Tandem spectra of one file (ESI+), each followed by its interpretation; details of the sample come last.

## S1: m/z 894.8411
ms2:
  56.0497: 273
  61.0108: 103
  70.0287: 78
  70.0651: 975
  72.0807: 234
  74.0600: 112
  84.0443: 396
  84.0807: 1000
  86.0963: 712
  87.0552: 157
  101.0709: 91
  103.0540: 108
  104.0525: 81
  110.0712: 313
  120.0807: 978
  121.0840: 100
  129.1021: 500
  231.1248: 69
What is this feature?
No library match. No confident formula. Small ions: 110.0712 C5H8N3+, 103.0540 C8H7+, 101.0709 C4H9N2O+, 87.0552 C3H7N2O+, 86.0963 C5H12N+, 84.0807 C5H10N+, 84.0443 C4H6NO+, 74.0600 C3H8NO+, 72.0807 C4H10N+, 70.0651 C4H8N+, 70.0287 C3H4NO+, 56.0497 C3H6N+. Possible markers: 110.0712 (histidine immonium), 86.0963 (leucine or isoleucine immonium), 84.0807 (lysine or pipecolate immonium). Observed at 277 s.

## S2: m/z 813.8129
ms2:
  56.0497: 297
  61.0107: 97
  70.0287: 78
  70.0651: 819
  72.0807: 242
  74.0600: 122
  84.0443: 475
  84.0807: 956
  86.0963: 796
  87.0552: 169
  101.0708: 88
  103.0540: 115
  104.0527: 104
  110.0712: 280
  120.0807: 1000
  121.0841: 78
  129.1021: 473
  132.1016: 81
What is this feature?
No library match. No confident formula. Small ions: 132.1016 C6H14NO2+, 110.0712 C5H8N3+, 103.0540 C8H7+, 101.0708 C4H9N2O+, 87.0552 C3H7N2O+, 86.0963 C5H12N+, 84.0807 C5H10N+, 84.0443 C4H6NO+, 74.0600 C3H8NO+, 72.0807 C4H10N+, 70.0651 C4H8N+, 70.0287 C3H4NO+, 56.0497 C3H6N+. Possible markers: 110.0712 (histidine immonium), 86.0963 (leucine or isoleucine immonium), 84.0807 (lysine or pipecolate immonium). Observed at 277 s.

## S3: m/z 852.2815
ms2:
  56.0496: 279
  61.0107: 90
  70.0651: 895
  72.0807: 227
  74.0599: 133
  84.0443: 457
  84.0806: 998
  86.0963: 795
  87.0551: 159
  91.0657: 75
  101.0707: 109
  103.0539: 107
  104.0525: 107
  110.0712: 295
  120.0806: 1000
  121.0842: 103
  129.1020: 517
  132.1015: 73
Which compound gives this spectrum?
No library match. No confident formula. Small ions: 132.1015 C6H14NO2+, 110.0712 C5H8N3+, 103.0539 C8H7+, 101.0707 C4H9N2O+, 87.0551 C3H7N2O+, 86.0963 C5H12N+, 84.0806 C5H10N+, 84.0443 C4H6NO+, 74.0599 C3H8NO+, 72.0807 C4H10N+, 70.0651 C4H8N+, 56.0496 C3H6N+. Possible markers: 110.0712 (histidine immonium), 86.0963 (leucine or isoleucine immonium), 84.0806 (lysine or pipecolate immonium). Observed at 278 s.

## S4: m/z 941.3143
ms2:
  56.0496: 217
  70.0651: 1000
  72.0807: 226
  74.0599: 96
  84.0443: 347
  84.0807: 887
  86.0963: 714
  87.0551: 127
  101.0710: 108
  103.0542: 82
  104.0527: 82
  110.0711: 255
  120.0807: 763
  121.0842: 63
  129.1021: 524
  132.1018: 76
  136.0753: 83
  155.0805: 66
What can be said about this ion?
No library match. No confident formula. Small ions: 136.0753 C8H10NO+, 132.1018 C6H14NO2+, 110.0711 C5H8N3+, 103.0542 C8H7+, 101.0710 C4H9N2O+, 87.0551 C3H7N2O+, 86.0963 C5H12N+, 84.0807 C5H10N+, 84.0443 C4H6NO+, 74.0599 C3H8NO+, 72.0807 C4H10N+, 70.0651 C4H8N+, 56.0496 C3H6N+. Possible markers: 110.0711 (histidine immonium), 86.0963 (leucine or isoleucine immonium), 84.0807 (lysine or pipecolate immonium). Observed at 278 s.

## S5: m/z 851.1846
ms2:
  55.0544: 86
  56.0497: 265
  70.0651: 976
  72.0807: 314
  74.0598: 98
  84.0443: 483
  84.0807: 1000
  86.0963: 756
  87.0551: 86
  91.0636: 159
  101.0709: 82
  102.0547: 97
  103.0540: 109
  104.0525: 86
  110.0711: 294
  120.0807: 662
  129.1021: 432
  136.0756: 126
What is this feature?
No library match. No confident formula. Small ions: 136.0756 C8H10NO+, 110.0711 C5H8N3+, 103.0540 C8H7+, 102.0547 C4H8NO2+, 101.0709 C4H9N2O+, 87.0551 C3H7N2O+, 86.0963 C5H12N+, 84.0807 C5H10N+, 84.0443 C4H6NO+, 74.0598 C3H8NO+, 72.0807 C4H10N+, 70.0651 C4H8N+, 56.0497 C3H6N+, 55.0544 C4H7+. Possible markers: 110.0711 (histidine immonium), 86.0963 (leucine or isoleucine immonium), 84.0807 (lysine or pipecolate immonium). Observed at 278 s.

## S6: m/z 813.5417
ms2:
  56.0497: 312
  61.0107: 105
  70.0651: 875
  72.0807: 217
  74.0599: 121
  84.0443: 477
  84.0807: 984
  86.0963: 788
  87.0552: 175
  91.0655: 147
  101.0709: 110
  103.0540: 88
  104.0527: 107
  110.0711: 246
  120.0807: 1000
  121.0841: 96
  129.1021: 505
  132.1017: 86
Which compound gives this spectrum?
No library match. No confident formula. Small ions: 132.1017 C6H14NO2+, 110.0711 C5H8N3+, 103.0540 C8H7+, 101.0709 C4H9N2O+, 87.0552 C3H7N2O+, 86.0963 C5H12N+, 84.0807 C5H10N+, 84.0443 C4H6NO+, 74.0599 C3H8NO+, 72.0807 C4H10N+, 70.0651 C4H8N+, 56.0497 C3H6N+. Possible markers: 110.0711 (histidine immonium), 86.0963 (leucine or isoleucine immonium), 84.0807 (lysine or pipecolate immonium). Observed at 278 s.

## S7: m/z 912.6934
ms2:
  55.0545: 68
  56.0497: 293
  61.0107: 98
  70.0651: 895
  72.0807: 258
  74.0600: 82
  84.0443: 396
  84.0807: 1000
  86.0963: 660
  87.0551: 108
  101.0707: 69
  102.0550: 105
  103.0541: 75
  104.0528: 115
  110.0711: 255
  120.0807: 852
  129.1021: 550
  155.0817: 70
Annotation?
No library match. No confident formula. Small ions: 155.0817 C7H11N2O2+, 110.0711 C5H8N3+, 103.0541 C8H7+, 102.0550 C4H8NO2+, 101.0707 C4H9N2O+, 87.0551 C3H7N2O+, 86.0963 C5H12N+, 84.0807 C5H10N+, 84.0443 C4H6NO+, 74.0600 C3H8NO+, 72.0807 C4H10N+, 70.0651 C4H8N+, 56.0497 C3H6N+, 55.0545 C4H7+. Possible markers: 110.0711 (histidine immonium), 86.0963 (leucine or isoleucine immonium), 84.0807 (lysine or pipecolate immonium). Observed at 279 s.

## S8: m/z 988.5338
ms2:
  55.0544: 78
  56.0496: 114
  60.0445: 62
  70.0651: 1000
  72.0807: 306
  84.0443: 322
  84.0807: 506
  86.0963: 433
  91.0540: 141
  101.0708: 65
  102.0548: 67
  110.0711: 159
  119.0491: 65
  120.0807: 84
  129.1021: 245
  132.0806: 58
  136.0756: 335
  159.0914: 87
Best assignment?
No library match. No confident formula. Small ions: 159.0914 C10H11N2+, 136.0756 C8H10NO+, 132.0806 C9H10N+, 110.0711 C5H8N3+, 102.0548 C4H8NO2+, 101.0708 C4H9N2O+, 91.0540 C7H7+, 86.0963 C5H12N+, 84.0807 C5H10N+, 84.0443 C4H6NO+, 72.0807 C4H10N+, 70.0651 C4H8N+, 60.0445 C2H6NO+, 56.0496 C3H6N+, 55.0544 C4H7+. Possible markers: 136.0756 (tyrosine immonium), 110.0711 (histidine immonium), 86.0963 (leucine or isoleucine immonium). Observed at 279 s.

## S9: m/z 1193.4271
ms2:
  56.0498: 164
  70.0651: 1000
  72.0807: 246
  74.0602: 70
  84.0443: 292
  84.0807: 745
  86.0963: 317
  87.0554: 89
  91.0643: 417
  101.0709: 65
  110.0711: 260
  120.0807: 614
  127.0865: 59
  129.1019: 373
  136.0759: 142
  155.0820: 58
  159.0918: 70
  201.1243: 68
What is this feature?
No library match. No confident formula. Small ions: 159.0918 C10H11N2+, 136.0759 C8H10NO+, 127.0865 C6H11N2O+, 110.0711 C5H8N3+, 101.0709 C4H9N2O+, 87.0554 C3H7N2O+, 86.0963 C5H12N+, 84.0807 C5H10N+, 84.0443 C4H6NO+, 74.0602 C3H8NO+, 72.0807 C4H10N+, 70.0651 C4H8N+, 56.0498 C3H6N+. Possible markers: 110.0711 (histidine immonium), 86.0963 (leucine or isoleucine immonium), 84.0807 (lysine or pipecolate immonium). Observed at 279 s.

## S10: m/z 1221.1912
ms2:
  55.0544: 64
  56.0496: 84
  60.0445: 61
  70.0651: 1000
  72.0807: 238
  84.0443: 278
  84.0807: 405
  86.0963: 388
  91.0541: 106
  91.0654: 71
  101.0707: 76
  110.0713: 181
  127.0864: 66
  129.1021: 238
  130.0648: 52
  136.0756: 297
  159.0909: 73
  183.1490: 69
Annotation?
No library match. No confident formula. Small ions: 136.0756 C8H10NO+, 130.0648 C9H8N+, 127.0864 C6H11N2O+, 110.0713 C5H8N3+, 101.0707 C4H9N2O+, 91.0541 C7H7+, 86.0963 C5H12N+, 84.0807 C5H10N+, 84.0443 C4H6NO+, 72.0807 C4H10N+, 70.0651 C4H8N+, 60.0445 C2H6NO+, 56.0496 C3H6N+, 55.0544 C4H7+. Possible markers: 136.0756 (tyrosine immonium), 110.0713 (histidine immonium), 86.0963 (leucine or isoleucine immonium). Observed at 279 s.

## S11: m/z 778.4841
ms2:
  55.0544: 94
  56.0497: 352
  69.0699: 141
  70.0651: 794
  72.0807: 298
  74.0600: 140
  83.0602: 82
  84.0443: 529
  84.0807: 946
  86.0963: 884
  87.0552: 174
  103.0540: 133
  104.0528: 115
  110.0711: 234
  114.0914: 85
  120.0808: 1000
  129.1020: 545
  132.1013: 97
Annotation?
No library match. No confident formula. Small ions: 132.1013 C6H14NO2+, 114.0914 C6H12NO+, 110.0711 C5H8N3+, 103.0540 C8H7+, 87.0552 C3H7N2O+, 86.0963 C5H12N+, 84.0807 C5H10N+, 84.0443 C4H6NO+, 83.0602 C4H7N2+, 74.0600 C3H8NO+, 72.0807 C4H10N+, 70.0651 C4H8N+, 69.0699 C5H9+, 56.0497 C3H6N+, 55.0544 C4H7+. Possible markers: 110.0711 (histidine immonium), 86.0963 (leucine or isoleucine immonium), 84.0807 (lysine or pipecolate immonium). Observed at 280 s.

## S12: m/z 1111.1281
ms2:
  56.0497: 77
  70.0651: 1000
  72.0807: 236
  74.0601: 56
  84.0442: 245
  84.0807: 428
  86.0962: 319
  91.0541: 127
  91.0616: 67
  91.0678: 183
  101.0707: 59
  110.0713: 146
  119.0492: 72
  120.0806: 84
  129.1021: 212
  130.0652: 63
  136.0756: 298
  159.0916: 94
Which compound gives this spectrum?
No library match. No confident formula. Small ions: 159.0916 C10H11N2+, 136.0756 C8H10NO+, 130.0652 C9H8N+, 110.0713 C5H8N3+, 101.0707 C4H9N2O+, 91.0541 C7H7+, 86.0962 C5H12N+, 84.0807 C5H10N+, 84.0442 C4H6NO+, 74.0601 C3H8NO+, 72.0807 C4H10N+, 70.0651 C4H8N+, 56.0497 C3H6N+. Possible markers: 136.0756 (tyrosine immonium), 86.0962 (leucine or isoleucine immonium), 84.0807 (lysine or pipecolate immonium). Observed at 280 s.

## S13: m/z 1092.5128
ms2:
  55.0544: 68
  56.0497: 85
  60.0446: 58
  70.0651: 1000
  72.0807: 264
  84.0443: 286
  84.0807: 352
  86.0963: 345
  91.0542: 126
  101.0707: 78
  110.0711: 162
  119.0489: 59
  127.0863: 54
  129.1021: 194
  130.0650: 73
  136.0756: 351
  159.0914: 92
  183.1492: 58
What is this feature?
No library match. No confident formula. Small ions: 159.0914 C10H11N2+, 136.0756 C8H10NO+, 130.0650 C9H8N+, 127.0863 C6H11N2O+, 110.0711 C5H8N3+, 101.0707 C4H9N2O+, 91.0542 C7H7+, 86.0963 C5H12N+, 84.0807 C5H10N+, 84.0443 C4H6NO+, 72.0807 C4H10N+, 70.0651 C4H8N+, 60.0446 C2H6NO+, 56.0497 C3H6N+, 55.0544 C4H7+. Possible markers: 136.0756 (tyrosine immonium), 110.0711 (histidine immonium), 86.0963 (leucine or isoleucine immonium). Observed at 280 s.

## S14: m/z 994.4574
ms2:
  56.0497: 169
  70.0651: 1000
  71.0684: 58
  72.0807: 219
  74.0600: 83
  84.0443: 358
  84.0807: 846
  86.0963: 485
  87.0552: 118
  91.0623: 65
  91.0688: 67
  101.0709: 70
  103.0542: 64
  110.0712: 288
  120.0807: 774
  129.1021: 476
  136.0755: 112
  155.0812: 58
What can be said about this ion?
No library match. No confident formula. Small ions: 155.0812 C7H11N2O2+, 136.0755 C8H10NO+, 110.0712 C5H8N3+, 103.0542 C8H7+, 101.0709 C4H9N2O+, 87.0552 C3H7N2O+, 86.0963 C5H12N+, 84.0807 C5H10N+, 84.0443 C4H6NO+, 74.0600 C3H8NO+, 72.0807 C4H10N+, 70.0651 C4H8N+, 56.0497 C3H6N+. Possible markers: 110.0712 (histidine immonium), 86.0963 (leucine or isoleucine immonium), 84.0807 (lysine or pipecolate immonium). Observed at 280 s.

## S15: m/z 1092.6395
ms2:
  55.0544: 68  # C4H7+
  56.0497: 77  # C3H6N+
  60.0445: 53  # C2H6NO+
  70.0651: 1000  # C4H8N+
  72.0807: 273  # C4H10N+
  83.0602: 43  # C4H7N2+
  84.0443: 251  # C4H6NO+
  84.0807: 368  # C5H10N+
  86.0963: 332  # C5H12N+
  91.0541: 134  # C7H7+
  101.0710: 72  # C4H9N2O+
  110.0713: 145  # C5H8N3+
  119.0492: 54  # C8H7O+
  129.1021: 201
  130.0650: 56  # C9H8N+
  136.0756: 325  # C8H10NO+
  159.0916: 84  # C10H11N2+
  183.1491: 60  # C10H19N2O+
Which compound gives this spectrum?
Best ion formula, uncertain: C50H86N13O14+. Observed at 281 s.

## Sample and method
Sample origin: Mus musculus
Mass spectrometer: Q Exactive
Extract: 70% methanol
Material: feces
Genotype: Baat knockout
Project: BAAT knockout mouse metabolome
Tags: Mouse, bile acid, BAAT
MassIVE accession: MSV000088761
